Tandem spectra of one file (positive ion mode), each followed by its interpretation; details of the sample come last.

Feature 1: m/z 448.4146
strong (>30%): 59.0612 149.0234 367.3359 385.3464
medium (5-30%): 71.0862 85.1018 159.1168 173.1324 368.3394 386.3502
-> Best ion formula, uncertain: C29H54NO2+. Likely class: Steroids and steroid derivatives. Confidence 0.81. Retention time: 4.5 min.
Possible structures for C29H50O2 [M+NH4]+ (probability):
- Ikshusterol, CCC(CCC(C)C1CCC2C3C(O)C=C4CC(O)CCC4(C)C3CCC12C)C(C)C 0.32
- CC(C)CCCC(C)C1CCC2C3CC=C4C(C)(C)C(O)CCC4(C)C3CC(O)C12C 0.07
- CCOC1CC2C3CC=C4CC(O)CCC4(C)C3CCC2(C)C1C(C)CCCC(C)C 0.06
- other 0.55
Fragment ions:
- 71.0862 C5H11+
- 85.1018 C6H13+
- 159.1168 C12H15+
- 173.1324 C13H17+
- 367.3359 C27H43+
- 385.3464 C27H45O+

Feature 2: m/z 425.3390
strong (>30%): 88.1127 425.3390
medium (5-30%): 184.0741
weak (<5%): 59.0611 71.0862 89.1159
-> By mass alone: 88.1127 C5H14N+, 59.0611 C2H7N2+. Ranked ion formulas (unconfirmed): C24H45N2O4+ (score 0.25, explains 75%). Retention time: 4.5 min.

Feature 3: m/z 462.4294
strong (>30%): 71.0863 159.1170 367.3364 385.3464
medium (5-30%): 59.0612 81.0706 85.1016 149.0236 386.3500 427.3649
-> Ranked ion formulas (unconfirmed): C30H56NO2+ (score 0.62, explains 77%). Top candidate: [M+H]+ of C30H55NO2. Under C30H56NO2+: main product ions: 385.3464 C27H45O+, 367.3364 C27H43+, 159.1170 C12H15+, 85.1016 C6H13+, 81.0706 C6H9+, 71.0863 C5H11+. Retention time: 5.6 min.

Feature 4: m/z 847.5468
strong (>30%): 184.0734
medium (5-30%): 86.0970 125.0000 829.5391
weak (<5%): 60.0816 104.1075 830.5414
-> Losses from the precursor: H2O to 829.5391. By mass alone: 86.0970 C5H12N+. Retention time: 5.6 min.

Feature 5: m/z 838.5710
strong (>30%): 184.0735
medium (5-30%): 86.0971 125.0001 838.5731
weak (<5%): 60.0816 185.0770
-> Best ion formula, uncertain: C45H86KNO8P+. Retention time: 6.5 min.
Fragment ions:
- 86.0971 C5H12N+
- 838.5731 precursor

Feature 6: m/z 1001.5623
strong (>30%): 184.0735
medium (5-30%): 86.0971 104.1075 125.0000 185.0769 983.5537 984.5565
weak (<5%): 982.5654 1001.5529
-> Losses from the precursor: H2O to 983.5537. By mass alone: 104.1075 C5H14NO+, 86.0971 C5H12N+. Retention time: 7.3 min.

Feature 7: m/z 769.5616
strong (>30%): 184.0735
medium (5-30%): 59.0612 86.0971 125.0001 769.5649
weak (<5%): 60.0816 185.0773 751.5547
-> By mass alone: 86.0971 C5H12N+, 59.0612 C2H7N2+. Retention time: 7.7 min.

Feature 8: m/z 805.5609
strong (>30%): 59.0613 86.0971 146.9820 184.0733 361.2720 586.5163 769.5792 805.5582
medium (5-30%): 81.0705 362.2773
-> By mass alone: 86.0971 C5H12N+, 81.0705 C6H9+, 59.0613 C2H7N2+. Retention time: 8.9 min.

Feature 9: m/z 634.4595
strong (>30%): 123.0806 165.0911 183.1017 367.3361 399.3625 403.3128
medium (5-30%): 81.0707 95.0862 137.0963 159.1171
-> By mass alone: 159.1171 C12H15+, 95.0862 C7H11+, 81.0707 C6H9+. Ranked ion formulas (unconfirmed): C37H65NO5P+ (score 0.20, explains 97%). Retention time: 9.1 min.

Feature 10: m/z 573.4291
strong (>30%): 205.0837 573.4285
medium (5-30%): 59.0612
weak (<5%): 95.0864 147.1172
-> Best ion formula, uncertain: C37H58NaO3+. Likely class: Steroids and steroid derivatives. Confidence 0.67. Retention time: 9.3 min.
Fragment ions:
- 95.0864 C7H11+
- 205.0837 C10H14NaO3+
- 573.4285 precursor

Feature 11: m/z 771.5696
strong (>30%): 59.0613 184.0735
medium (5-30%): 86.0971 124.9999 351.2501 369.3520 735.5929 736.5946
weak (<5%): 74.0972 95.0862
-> Losses from the precursor: HCl to 735.5929. By mass alone: 86.0971 C5H12N+, 59.0613 C2H7N2+. Retention time: 9.8 min.

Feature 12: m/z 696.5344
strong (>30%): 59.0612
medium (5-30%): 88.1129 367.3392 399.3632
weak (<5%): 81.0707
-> By mass alone: 88.1129 C5H14N+, 59.0612 C2H7N2+. Retention time: 10.0 min.

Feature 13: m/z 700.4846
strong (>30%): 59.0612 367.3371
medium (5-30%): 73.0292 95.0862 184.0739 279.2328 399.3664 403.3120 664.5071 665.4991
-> By mass alone: 95.0862 C7H11+, 73.0292 C3H5O2+, 59.0612 C2H7N2+. Retention time: 10.1 min.

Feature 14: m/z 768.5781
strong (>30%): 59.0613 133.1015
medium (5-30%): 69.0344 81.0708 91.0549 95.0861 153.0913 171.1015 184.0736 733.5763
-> By mass alone: 133.1015 C10H13+, 95.0861 C7H11+, 91.0549 C7H7+, 81.0708 C6H9+, 69.0344 C4H5O+, 59.0613 C2H7N2+. Retention time: 10.2 min.

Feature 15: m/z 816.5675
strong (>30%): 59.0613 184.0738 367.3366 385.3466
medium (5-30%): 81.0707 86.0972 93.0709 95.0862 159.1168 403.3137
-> By mass alone: 159.1168 C12H15+, 95.0862 C7H11+, 93.0709 C7H9+, 86.0972 C5H12N+, 81.0707 C6H9+, 59.0613 C2H7N2+. Retention time: 10.2 min.

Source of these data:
Organism: Homo sapiens
Study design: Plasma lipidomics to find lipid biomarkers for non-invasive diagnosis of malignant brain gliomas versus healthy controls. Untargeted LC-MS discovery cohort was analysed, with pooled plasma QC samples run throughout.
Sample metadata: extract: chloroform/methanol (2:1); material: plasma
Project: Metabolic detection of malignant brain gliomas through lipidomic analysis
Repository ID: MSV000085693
